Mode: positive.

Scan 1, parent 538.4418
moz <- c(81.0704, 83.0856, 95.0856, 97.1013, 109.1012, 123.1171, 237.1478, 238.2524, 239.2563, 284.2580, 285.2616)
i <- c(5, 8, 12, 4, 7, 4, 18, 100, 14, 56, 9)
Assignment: Ranked ion formulas (unconfirmed): C32H60NO5+, score 0.89. Under C32H60NO5+: assigned ions: 284.2580 C17H34NO2+, 238.2524 C16H32N+, 237.1478 C14H21O3+, 123.1171 C9H15+, 109.1012 C8H13+, 95.0856 C7H11+, 83.0856 C6H11+, 81.0704 C6H9+. Eluted at 625 s.

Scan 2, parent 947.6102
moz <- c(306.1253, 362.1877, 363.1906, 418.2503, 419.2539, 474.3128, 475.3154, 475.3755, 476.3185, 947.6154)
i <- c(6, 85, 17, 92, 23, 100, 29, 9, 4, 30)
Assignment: Ion formula probably C56H89N2O6P2+. This ion alone may not settle the call. Eluted at 981 s.
Annotated peaks: 947.6154 precursor; 474.3128 C28H45NO3P+; 418.2503 C24H37NO3P+; 362.1877 C20H29NO3P+; 306.1253 C16H21NO3P+

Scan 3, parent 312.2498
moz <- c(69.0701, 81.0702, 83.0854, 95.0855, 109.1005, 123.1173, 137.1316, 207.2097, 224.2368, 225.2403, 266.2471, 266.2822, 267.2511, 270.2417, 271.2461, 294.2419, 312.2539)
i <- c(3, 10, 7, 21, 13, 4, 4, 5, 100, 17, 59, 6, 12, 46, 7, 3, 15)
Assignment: C18H34NO3+; most likely C18H33NO3 as [M+H]+. No structure assigned. Likely class: Carboxylic acids and derivatives. Eluted at 734 s.
Annotated peaks: 312.2539 precursor; 270.2417 C16H32NO2+ loss of C2H2O; 266.2471 C17H32NO+ loss of CH2O2; 224.2368 C15H30N+ loss of C3H4O3; 109.1005 C8H13+; 95.0855 C7H11+; 83.0854 C6H11+; 81.0702 C6H9+
Structure candidates for C18H33NO3 [M+H]+, most likely first: 0.16 CCCCCCC=CCCCCCCC(NC(C)=O)C(=O)O (in silico); 0.84 not listed

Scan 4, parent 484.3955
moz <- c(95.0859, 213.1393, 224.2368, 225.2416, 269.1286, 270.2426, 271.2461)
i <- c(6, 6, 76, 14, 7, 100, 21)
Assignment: Ranked ion formulas (unconfirmed): C28H54NO5+, score 0.67. If right, neutral C28H53NO5, [M+H]+. Under C28H54NO5+: fragment formulas: 270.2426 C16H32NO2+, 224.2368 C15H30N+, 95.0859 C7H11+. Eluted at 581 s.

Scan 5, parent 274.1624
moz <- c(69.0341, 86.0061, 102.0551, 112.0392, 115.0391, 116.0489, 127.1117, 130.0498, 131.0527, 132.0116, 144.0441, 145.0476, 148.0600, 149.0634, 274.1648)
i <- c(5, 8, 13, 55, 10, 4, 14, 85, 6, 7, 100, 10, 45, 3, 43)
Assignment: C13H24NO5+; most likely C13H23NO5 as [M+H]+. No structure assigned. Eluted at 415 s.
Annotated peaks: 274.1648 precursor; 148.0600 C5H10NO4+; 144.0441 C9H6NO+; 130.0498 C5H8NO3+; 127.1117 C8H15O+; 116.0489 C8H6N+; 115.0391 C5H7O3+; 112.0392 C5H6NO2+; 102.0551 C4H8NO2+; 69.0341 C4H5O+
Structure candidates for C13H23NO5 [M+H]+, most likely first: 0.27 Glu-C8:0, CCCCCCCC(=O)NC(CCC(=O)O)C(=O)O; 0.73 not listed

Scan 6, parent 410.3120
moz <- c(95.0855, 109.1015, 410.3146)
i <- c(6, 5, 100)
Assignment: C23H46ClNNaO+; most likely C23H46ClNO as [M+Na]+. No structure assigned. Likely class: Fatty Acyls. This ion alone may not settle the call. Eluted at 1090 s.
Annotated peaks: 410.3146 precursor; 109.1015 C8H13+; 95.0855 C7H11+

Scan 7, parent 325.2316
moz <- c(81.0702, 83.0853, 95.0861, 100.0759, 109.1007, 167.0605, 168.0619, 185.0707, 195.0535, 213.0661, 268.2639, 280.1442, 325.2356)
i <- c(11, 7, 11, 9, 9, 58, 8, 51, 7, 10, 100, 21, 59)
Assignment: Small ions: 109.1007 C8H13+, 100.0759 C5H10NO+, 83.0853 C6H11+, 81.0702 C6H9+. Eluted at 616 s.

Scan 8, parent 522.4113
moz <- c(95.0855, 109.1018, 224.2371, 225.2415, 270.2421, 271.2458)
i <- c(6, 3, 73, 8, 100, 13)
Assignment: Small ions: 95.0855 C7H11+. Ranked ion formulas (unconfirmed): C31H56NO5+, score 0.28. Eluted at 580 s.

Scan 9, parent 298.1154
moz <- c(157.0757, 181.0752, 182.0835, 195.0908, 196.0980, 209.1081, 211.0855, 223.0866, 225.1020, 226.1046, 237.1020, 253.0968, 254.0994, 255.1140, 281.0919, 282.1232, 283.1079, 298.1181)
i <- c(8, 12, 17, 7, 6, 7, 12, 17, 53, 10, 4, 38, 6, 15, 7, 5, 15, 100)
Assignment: C16H16N3O3+; most likely C16H15N3O3 as [M+H]+. No structure assigned. Eluted at 209 s.
Annotated peaks: 298.1181 precursor; 281.0919 C16H13N2O3+ loss of NH3; 253.0968 C15H13N2O2+ loss of CH3NO; 237.1020 C15H13N2O+ loss of CH3NO2; 225.1020 C14H13N2O+ loss of C2H3NO2; 223.0866 C14H11N2O+ loss of C2H5NO2; 209.1081 C14H13N2+ loss of C2H3NO3; 195.0908 C13H11N2+; 182.0835 C12H10N2+•; 181.0752 C12H9N2+; 157.0757 C10H9N2+

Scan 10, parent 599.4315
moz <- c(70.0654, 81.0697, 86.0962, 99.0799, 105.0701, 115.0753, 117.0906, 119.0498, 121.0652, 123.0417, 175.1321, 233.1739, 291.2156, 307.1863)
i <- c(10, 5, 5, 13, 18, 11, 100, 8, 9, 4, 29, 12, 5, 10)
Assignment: Small ions: 121.0652 C8H9O+, 117.0906 C6H13O2+, 115.0753 C6H11O2+, 105.0701 C8H9+, 86.0962 C5H12N+, 81.0697 C6H9+, 70.0654 C4H8N+. Eluted at 559 s.

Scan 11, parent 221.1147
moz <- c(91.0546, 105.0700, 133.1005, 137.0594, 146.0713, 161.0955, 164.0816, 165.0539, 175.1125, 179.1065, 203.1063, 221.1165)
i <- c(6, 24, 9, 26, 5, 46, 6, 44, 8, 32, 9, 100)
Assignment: C13H17O3+; most likely C13H16O3 as [M+H]+. No structure assigned. Eluted at 706 s.
Annotated peaks: 221.1165 precursor; 203.1063 C13H15O2+ loss of H2O; 179.1065 C11H15O2+ loss of C2H2O; 175.1125 C12H15O+ loss of CH2O2; 165.0539 C9H9O3+ loss of C4H8; 161.0955 C11H13O+ loss of C2H4O2; 137.0594 C8H9O2+ loss of C5H8O; 133.1005 C10H13+ loss of C3H4O3; 105.0700 C8H9+; 91.0546 C7H7+
Structure candidates for C13H16O3 [M+H]+, most likely first: 0.29 CC(=O)C=CC12OC1(C)C=CC(=O)C2(C)C; 0.05 7-tert-butyl-1-oxaspiro[4.5]deca-6,9-diene-2,8-dione, CC(C)(C)C1=CC2(C=CC1=O)CCC(=O)O2; 0.66 not listed

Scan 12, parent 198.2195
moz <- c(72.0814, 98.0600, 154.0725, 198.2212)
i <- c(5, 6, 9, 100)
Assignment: The ion is C13H28N+. May be an in-source fragment. Eluted at 554 s.

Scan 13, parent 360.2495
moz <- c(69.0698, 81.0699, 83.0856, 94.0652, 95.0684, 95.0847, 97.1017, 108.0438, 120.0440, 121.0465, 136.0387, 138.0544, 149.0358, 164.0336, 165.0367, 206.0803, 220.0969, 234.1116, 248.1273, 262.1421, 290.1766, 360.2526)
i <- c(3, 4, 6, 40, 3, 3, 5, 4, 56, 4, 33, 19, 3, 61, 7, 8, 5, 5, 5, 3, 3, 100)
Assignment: Small ions: 120.0440 C7H6NO+, 94.0652 C6H8N+, 83.0856 C6H11+, 81.0699 C6H9+. Eluted at 836 s.

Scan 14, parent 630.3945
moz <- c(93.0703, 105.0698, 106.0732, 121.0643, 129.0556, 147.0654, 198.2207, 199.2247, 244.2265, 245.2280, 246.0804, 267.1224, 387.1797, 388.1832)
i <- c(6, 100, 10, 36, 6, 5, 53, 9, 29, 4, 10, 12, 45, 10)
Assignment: Small ions: 105.0698 C8H9+, 93.0703 C7H9+. Eluted at 554 s.

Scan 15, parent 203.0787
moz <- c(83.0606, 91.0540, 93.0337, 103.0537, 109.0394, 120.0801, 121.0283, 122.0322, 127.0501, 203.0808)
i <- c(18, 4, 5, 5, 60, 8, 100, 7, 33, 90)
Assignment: C11H11N2O2+; most likely C11H10N2O2 as [M+H]+. No structure assigned. Eluted at 86 s.
Annotated peaks: 203.0808 precursor; 127.0501 C5H7N2O2+ loss of C6H4; 121.0283 C7H5O2+ loss of C4H6N2; 120.0801 C8H10N+ loss of C3HNO2; 109.0394 C5H5N2O+ loss of C6H6O; 103.0537 C8H7+; 93.0337 C6H5O+; 83.0606 C4H7N2+

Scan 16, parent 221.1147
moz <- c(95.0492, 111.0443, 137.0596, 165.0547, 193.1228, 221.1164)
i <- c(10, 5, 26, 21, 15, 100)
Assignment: C13H17O3+; most likely C13H16O3 as [M+H]+. No structure assigned. This scan alone may not settle the call. Eluted at 671 s.
Annotated peaks: 221.1164 precursor; 193.1228 C12H17O2+ loss of CO; 165.0547 C9H9O3+ loss of C4H8; 137.0596 C8H9O2+ loss of C5H8O; 111.0443 C6H7O2+; 95.0492 C6H7O+
Structure candidates for C13H16O3 [M+H]+, most likely first: 0.18 8-methoxy-2,2-dimethyl-3,4-dihydrochromene-6-carbaldehyde, COc1cc(C=O)cc2c1OC(C)(C)CC2; 0.03 7-methoxy-2,2-dimethyl-3,4-dihydrochromene-6-carbaldehyde, COc1cc2c(cc1C=O)CCC(C)(C)O2; 0.03 2-hydroxy-4-methoxy-5-(2-methylbut-3-en-2-yl)benzaldehyde, C=CC(C)(C)c1cc(C=O)c(O)cc1OC; 0.76 not listed

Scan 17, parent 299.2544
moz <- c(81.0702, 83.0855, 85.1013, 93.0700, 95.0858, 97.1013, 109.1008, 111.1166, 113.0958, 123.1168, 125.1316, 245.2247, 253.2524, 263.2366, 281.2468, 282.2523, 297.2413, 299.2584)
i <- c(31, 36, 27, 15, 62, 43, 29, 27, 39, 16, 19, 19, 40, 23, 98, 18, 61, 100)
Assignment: C18H35O3+; most likely C18H34O3 as [M+H]+. No structure assigned. Eluted at 799 s.
Annotated peaks: 299.2584 precursor; 281.2468 C18H33O2+ loss of H2O; 263.2366 C18H31O+ loss of 2 H2O; 253.2524 C17H33O+ loss of CH2O2; 125.1316 C9H17+; 123.1168 C9H15+; 113.0958 C7H13O+; 111.1166 C8H15+; 109.1008 C8H13+; 97.1013 C7H13+; 95.0858 C7H11+; 93.0700 C7H9+; 85.1013 C6H13+; 83.0855 C6H11+; 81.0702 C6H9+
Structure candidates for C18H34O3 [M+H]+, most likely first: 0.23 12-Oxooctadecanoic acid, CCCCCCC(=O)CCCCCCCCCCC(=O)O; 0.77 not listed

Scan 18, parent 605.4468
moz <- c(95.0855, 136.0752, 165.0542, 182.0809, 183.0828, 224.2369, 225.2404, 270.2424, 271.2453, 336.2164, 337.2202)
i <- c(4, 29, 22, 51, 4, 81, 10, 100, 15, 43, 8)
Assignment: Ranked ion formulas (unconfirmed): C35H61N2O6+, score 0.69. Under C35H61N2O6+: fragment formulas: 336.2164 C19H30NO4+, 270.2424 C16H32NO2+, 224.2369 C15H30N+, 182.0809 C9H12NO3+, 165.0542 C9H9O3+, 136.0752 C8H10NO+, 95.0855 C7H11+. Eluted at 583 s.

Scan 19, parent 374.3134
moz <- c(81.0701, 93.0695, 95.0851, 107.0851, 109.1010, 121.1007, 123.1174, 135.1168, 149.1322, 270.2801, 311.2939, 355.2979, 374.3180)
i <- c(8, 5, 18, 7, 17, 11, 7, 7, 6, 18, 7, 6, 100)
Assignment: Ion formula probably C23H40N3O+. Eluted at 1041 s.
Annotated peaks: 374.3180 precursor; 355.2979 C23H37N3+•; 149.1322 C11H17+; 135.1168 C10H15+; 123.1174 C9H15+; 121.1007 C9H13+; 109.1010 C8H13+; 107.0851 C8H11+; 95.0851 C7H11+; 93.0695 C7H9+; 81.0701 C6H9+

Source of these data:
Organism: Burkholderia
Instrument: impact
Sample: medium: LB; time: 48 h; extract: ethyl acetate
Data set: Burkholderia trimethoprim LB
Tags: Burkholderia, Trimethoprim
Accession: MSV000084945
